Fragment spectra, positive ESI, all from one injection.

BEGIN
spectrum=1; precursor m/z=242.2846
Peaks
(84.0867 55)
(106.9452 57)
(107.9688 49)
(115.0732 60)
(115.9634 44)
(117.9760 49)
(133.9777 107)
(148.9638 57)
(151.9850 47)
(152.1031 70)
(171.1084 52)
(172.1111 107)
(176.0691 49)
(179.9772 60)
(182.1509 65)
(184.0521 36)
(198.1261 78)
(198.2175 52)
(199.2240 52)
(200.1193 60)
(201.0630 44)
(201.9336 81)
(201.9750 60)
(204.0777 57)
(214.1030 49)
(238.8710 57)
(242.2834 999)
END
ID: Ion formula probably C16H36N+. Elutes at 13.4 min.

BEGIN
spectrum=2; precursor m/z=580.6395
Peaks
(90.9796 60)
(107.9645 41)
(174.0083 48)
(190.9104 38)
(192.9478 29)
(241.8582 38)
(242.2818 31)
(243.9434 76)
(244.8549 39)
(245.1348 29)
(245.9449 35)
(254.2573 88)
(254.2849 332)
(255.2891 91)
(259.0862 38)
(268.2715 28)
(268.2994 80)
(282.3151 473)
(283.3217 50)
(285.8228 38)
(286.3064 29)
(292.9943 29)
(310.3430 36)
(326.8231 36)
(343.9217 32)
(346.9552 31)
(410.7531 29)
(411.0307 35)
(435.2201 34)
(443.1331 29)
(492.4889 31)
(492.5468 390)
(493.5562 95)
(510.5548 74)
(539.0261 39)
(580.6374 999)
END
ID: Ion formula probably C39H82NO+. Elutes at 13.4 min.

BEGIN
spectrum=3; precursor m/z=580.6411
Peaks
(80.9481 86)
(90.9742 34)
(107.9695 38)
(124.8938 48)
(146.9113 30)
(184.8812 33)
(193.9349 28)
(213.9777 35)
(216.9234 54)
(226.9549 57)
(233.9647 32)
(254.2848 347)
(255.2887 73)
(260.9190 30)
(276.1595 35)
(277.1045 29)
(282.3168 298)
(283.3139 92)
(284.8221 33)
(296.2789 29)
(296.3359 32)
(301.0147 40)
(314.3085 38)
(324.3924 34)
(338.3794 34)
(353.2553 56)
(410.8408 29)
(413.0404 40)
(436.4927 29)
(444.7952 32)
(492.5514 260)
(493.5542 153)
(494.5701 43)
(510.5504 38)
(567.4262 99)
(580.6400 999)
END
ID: Ion formula probably C39H82NO+. A better scan would help confirm this. Elutes at 13.4 min.

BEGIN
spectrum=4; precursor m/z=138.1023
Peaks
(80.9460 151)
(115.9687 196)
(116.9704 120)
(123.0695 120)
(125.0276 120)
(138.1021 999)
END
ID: Ion formula probably C7H12N3+. A better scan would help confirm this. Elutes at 13.4 min.

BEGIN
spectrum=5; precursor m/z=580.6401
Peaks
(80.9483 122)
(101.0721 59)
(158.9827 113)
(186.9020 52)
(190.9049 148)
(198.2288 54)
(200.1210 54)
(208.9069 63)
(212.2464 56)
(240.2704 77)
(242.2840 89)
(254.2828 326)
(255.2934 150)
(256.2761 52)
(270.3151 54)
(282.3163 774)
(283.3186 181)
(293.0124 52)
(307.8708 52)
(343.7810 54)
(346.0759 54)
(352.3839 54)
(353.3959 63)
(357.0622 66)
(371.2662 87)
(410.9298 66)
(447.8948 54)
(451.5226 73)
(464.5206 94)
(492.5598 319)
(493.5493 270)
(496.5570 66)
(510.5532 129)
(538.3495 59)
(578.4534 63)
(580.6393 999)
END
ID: Ion formula probably C39H82NO+. Elutes at 13.4 min.

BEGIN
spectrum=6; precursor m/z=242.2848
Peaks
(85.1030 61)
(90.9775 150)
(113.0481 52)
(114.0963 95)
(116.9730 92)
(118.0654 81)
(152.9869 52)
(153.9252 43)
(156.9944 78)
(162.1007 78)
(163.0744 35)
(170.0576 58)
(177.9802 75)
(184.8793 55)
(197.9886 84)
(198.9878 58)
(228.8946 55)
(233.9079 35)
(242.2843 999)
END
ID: Ion formula probably C16H36N+. A better scan would help confirm this. Elutes at 13.4 min.

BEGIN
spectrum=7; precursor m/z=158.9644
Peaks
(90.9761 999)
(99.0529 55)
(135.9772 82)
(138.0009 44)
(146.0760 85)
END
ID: Likely inorganic or metal-containing ion. Elutes at 13.5 min.

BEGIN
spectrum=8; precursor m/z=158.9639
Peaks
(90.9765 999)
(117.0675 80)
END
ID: Reads as salt cluster ion (C2H2O4Na3+). A better scan would help confirm this. Elutes at 13.4 min.

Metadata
Species: Citrus sinensis
Acquired on: maXis 4G
Preparation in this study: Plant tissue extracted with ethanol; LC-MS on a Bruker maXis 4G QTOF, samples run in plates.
Strain: Valencia
Genotype: rootstock: Swingle
Health: Unclassified
Hlb disease rating: 2.5
Material: Budwood
Title: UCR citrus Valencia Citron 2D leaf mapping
